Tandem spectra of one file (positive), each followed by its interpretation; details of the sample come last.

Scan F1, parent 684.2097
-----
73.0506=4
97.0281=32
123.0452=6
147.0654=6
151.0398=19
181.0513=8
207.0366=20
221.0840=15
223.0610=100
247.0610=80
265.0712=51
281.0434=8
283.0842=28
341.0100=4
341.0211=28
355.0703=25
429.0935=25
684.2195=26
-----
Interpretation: Reads as siloxane background ion. This scan alone may not settle the call. Observed at 2.6 min.

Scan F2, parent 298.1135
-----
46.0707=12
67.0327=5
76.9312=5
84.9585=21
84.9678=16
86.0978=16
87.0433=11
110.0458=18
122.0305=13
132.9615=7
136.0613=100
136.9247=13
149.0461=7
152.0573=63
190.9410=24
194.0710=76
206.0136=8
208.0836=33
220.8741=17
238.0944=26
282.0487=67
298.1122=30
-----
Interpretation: Neutral losses: C2H4O2 to 238.0944, C6H10O4 to 152.0573, C6H10O5 to 136.0613. Small ions: 87.0433 C4H7O2+, 86.0978 C5H12N+. Observed at 1.0 min.

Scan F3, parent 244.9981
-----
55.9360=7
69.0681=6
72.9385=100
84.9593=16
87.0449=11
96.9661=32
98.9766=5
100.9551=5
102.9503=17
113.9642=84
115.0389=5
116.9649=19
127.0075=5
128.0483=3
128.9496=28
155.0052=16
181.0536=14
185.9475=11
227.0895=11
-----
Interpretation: Reads as metal adduct ion. Observed at 2.2 min.

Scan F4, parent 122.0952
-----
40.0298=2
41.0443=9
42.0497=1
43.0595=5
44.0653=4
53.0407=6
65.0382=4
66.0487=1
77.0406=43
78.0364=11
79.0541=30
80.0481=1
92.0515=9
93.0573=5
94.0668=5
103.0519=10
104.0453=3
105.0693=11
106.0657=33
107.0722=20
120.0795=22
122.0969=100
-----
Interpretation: Ion C8H12N+, likely [M+H]+ of C8H11N; structure open. Observed at 2.4 min.

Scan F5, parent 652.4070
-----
45.0377=4
87.0457=17 = C4H7O2+
89.0592=25 = C4H9O2+
133.0878=22
177.1122=35 = C8H17O4+
221.1397=8 = C10H21O5+
635.3635=68
635.4114=31
652.4069=100 = C28H62NO15+ precursor
-----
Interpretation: Ion formula probably C28H62NO15+. Likely class: Organooxygen compounds. Observed at 2.6 min.

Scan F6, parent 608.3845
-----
45.0378=9
73.0625=3
89.0592=45 = C4H9O2+ (*CCOCCO)
131.0708=11 = C6H11O3+
133.0837=38
177.1000=13
177.1150=4
591.3630=100 = C26H55O14+ (loss of NH3)
608.3857=57 = C26H58NO14+ precursor
-----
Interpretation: Likely HO-PEG13-OH, OCCOCCOCCOCCOCCOCCOCCOCCOCCOCCOCCOCCOCCO (C26H54O14, [M+NH4]+). Observed at 2.5 min.
Candidates for C26H54O14 [M+NH4]+, with the chance of each: HO-PEG13-OH, OCCOCCOCCOCCOCCOCCOCCOCCOCCOCCOCCOCCOCCO 0.73; other 0.27

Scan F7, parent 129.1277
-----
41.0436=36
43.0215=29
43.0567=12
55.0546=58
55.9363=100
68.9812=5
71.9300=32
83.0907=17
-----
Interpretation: Ion C8H17O+, likely [M+H]+ of C8H16O; structure open. Some main peaks are unassigned, so the spectrum may be mixed. Observed at 1.6 min.

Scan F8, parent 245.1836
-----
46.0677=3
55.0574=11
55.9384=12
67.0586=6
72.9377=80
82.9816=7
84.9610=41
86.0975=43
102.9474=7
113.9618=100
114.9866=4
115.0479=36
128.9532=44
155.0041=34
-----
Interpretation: Ion C12H25N2O3+, likely [M+H]+ of C12H24N2O3; structure open. Some main peaks are unassigned, so the spectrum may be mixed. Observed at 2.4 min.

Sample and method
Source given for the study: unidentified soil organisms
Acquired on: TripleTOF 5600
Sample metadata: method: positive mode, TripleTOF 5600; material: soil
Data set: Nitrogen deposition soil samples
Tags: untargeted soil metabolomics
